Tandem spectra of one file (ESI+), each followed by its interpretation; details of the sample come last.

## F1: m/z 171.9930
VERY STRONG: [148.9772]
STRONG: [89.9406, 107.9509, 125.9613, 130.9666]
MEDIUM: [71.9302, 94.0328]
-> Likely inorganic or metal-containing ion. (p = 0.80). Elutes at 2 s.

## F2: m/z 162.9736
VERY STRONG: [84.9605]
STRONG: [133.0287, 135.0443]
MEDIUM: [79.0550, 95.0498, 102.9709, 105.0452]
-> Likely calcium adduct ion: CaC3H7O3S+. (p = 0.60). Elutes at 2 s.

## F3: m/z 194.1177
VERY STRONG: [135.0443 [C8H7O2+ (C3H9N lost)], 194.1179 [precursor]]
MEDIUM: [58.0662 [C3H8N+], 111.9850, 116.9298]
WEAK: [88.9529, 149.9633]
-> Best ion formula, uncertain: C11H16NO2+. The call may need more than this one scan. (p = 0.56). Elutes at 4 s.

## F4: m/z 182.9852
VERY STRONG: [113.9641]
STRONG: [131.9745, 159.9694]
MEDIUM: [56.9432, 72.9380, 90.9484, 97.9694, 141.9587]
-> Likely inorganic or metal-containing ion. (p = 0.80). Elutes at 7 s.

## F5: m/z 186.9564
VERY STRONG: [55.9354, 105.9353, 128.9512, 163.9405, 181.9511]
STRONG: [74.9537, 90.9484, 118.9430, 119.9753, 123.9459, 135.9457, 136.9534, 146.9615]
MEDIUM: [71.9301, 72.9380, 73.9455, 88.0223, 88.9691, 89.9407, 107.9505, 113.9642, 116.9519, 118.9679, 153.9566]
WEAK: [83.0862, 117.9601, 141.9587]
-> Likely inorganic or metal-containing ion. (p = 0.80). Elutes at 8 s.

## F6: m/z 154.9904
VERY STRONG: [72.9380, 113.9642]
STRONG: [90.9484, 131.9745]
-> Likely inorganic or metal-containing ion. (p = 0.80). Elutes at 9 s.

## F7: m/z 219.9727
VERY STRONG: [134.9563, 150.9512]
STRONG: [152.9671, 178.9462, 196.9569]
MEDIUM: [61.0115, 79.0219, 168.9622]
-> Likely inorganic or metal-containing ion. (p = 0.80). Elutes at 10 s.

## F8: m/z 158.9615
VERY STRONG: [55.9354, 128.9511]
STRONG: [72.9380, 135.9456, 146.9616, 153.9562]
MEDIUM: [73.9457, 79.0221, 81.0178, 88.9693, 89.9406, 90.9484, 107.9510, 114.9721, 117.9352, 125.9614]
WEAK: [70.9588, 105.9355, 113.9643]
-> Likely inorganic or metal-containing ion. (p = 0.80). Elutes at 10 s.

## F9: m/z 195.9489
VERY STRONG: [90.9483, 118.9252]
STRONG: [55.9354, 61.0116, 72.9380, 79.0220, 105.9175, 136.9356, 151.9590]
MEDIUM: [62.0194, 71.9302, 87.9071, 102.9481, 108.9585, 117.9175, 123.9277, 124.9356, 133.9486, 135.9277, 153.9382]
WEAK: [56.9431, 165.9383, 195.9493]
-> Likely inorganic or metal-containing ion. (p = 0.80). Elutes at 11 s.

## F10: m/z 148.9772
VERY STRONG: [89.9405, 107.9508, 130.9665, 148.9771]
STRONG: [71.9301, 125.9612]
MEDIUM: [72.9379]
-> Likely iron adduct ion: FeC2H7NO3+. (p = 0.97). Elutes at 11 s.

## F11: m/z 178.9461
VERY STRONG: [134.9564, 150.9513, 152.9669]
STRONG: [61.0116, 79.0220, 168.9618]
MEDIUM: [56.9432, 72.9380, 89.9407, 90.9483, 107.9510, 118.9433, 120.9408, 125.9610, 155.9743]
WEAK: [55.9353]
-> Likely inorganic or metal-containing ion. (p = 0.80). Elutes at 12 s.

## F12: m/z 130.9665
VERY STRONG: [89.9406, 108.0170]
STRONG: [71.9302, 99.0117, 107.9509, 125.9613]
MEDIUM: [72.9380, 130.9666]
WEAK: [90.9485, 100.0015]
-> Likely inorganic or metal-containing ion. (p = 0.80). Elutes at 12 s.

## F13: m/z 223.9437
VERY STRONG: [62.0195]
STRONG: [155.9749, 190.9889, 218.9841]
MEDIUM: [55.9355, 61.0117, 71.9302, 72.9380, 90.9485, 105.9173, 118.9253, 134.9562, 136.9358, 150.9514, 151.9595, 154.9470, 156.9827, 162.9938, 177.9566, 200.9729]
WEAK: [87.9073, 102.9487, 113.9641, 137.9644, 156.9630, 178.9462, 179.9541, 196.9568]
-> Likely inorganic or metal-containing ion. (p = 0.80). Elutes at 12 s.

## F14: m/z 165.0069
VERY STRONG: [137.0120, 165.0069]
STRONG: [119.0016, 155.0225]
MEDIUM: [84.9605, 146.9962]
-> Likely calcium adduct ion: CaC3H9O5+. (p = 0.66). Elutes at 12 s.

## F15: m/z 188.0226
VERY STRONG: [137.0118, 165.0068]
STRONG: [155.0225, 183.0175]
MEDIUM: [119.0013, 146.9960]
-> Likely calcium adduct ion: CaC5H10NO4+. (p = 0.95). Elutes at 13 s.

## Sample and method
Sample origin: Plumbago aphylla
Acquired on: Q Exactive
Material: leaves
Extract: ethyl acetate (100%)
Method: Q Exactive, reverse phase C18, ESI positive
Data set: sdiv ecometabolomics toydataset
